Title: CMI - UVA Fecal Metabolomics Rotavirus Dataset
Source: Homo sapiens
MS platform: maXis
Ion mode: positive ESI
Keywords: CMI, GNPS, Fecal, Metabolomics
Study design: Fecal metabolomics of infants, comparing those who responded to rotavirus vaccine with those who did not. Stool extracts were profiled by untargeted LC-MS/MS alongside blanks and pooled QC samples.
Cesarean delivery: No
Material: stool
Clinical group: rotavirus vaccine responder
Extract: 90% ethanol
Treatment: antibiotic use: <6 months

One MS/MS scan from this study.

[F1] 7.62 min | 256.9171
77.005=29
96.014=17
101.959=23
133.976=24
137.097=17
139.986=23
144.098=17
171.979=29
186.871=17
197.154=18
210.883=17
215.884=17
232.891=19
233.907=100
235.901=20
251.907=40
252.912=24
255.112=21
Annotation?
Reads as inorganic or metal-containing ion. (p = 0.65)
